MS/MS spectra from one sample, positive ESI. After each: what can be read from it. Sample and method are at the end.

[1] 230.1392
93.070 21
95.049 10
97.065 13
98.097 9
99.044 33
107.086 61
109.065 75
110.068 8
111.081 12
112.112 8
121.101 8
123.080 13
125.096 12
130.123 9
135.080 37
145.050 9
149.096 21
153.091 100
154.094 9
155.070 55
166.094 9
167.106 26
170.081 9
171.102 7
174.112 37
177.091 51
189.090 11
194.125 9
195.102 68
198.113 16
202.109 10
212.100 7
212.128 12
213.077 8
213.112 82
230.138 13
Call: Mass differences fit NH3 to 213.112, H2O to 212.128, CH4O to 198.113, H2O + NH3 to 195.102. Ion formula C11H20NO4+; adduct and structure open. This scan alone may not settle the call. Estimated probability 0.98. Retention 3.7 min.

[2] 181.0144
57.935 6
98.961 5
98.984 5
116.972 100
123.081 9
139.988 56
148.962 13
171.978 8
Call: Likely inorganic or metal-containing ion. Estimated probability 0.80. Retention 7.9 min.

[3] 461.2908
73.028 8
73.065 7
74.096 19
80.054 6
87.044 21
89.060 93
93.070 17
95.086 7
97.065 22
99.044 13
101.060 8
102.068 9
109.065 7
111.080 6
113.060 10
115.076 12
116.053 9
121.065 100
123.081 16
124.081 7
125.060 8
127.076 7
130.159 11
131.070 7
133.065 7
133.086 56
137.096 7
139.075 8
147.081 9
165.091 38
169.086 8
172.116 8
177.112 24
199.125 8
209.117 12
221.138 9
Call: Fragments with one fitting formula: 89.060 C4H9O2+, 87.044 C4H7O2+, 74.096 C4H12N+. Commonly read as 89.060 (polyethylene glycol unit), though other structures fit. Formula: undetermined. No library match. Retention 5.3 min.

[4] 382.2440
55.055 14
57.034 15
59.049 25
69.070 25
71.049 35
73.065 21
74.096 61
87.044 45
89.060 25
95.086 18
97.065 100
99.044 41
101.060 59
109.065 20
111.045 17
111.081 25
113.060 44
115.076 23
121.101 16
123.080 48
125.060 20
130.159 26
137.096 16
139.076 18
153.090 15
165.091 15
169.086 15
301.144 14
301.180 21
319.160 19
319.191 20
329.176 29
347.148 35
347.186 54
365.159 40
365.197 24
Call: Fragment formulas: 101.060 C5H9O2+, 97.065 C6H9O+. Best ion formula, uncertain: C17H36NO8+. Estimated probability 0.84. Retention 5.3 min.

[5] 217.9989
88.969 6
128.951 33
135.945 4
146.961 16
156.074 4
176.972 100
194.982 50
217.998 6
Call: Likely inorganic or metal-containing ion. Estimated probability 0.80. Retention 12.0 min.

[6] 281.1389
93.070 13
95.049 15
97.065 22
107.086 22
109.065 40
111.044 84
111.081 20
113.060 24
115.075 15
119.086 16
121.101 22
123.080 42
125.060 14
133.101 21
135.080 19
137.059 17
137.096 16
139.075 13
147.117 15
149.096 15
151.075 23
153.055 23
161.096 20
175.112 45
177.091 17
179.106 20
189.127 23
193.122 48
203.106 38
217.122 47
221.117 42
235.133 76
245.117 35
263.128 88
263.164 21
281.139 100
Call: Mass differences fit H2O to 263.128, CH2O2 to 235.133, C2H4O2 to 221.117, CH2O2 + H2O to 217.122. Ion formula C15H21O5+; adduct and structure open. This scan alone may not settle the call. Estimated probability 0.98. Retention 4.5 min.

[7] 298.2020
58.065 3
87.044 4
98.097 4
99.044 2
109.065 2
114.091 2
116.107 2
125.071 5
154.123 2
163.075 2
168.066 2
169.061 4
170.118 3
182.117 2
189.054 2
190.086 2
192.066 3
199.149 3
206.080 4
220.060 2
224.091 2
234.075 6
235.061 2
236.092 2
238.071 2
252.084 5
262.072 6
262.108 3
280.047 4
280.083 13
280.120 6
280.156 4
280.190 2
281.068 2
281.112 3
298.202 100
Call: Main product ions: 98.097 C6H12N+, 87.044 C4H7O2+, 58.065 C3H8N+. Best ion formula, uncertain: C16H28NO4+. Retention 2.5 min.

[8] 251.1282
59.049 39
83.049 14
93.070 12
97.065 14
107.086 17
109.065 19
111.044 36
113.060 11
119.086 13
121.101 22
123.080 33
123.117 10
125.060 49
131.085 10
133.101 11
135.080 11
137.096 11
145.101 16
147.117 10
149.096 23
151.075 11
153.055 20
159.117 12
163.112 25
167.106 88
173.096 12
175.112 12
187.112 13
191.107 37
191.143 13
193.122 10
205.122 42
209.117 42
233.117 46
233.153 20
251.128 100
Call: Mass differences fit H2O to 233.117, C2H2O to 209.117, CH2O2 to 205.122, C2H4O2 to 191.107. Ion C14H19O4+, likely [M+H]+ of C14H18O4; structure open. This scan alone may not settle the call. Estimated probability 0.80. Retention 4.8 min.

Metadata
Organism listed for the study: Cyanobacteria
Instrument: Q Exactive
Preparation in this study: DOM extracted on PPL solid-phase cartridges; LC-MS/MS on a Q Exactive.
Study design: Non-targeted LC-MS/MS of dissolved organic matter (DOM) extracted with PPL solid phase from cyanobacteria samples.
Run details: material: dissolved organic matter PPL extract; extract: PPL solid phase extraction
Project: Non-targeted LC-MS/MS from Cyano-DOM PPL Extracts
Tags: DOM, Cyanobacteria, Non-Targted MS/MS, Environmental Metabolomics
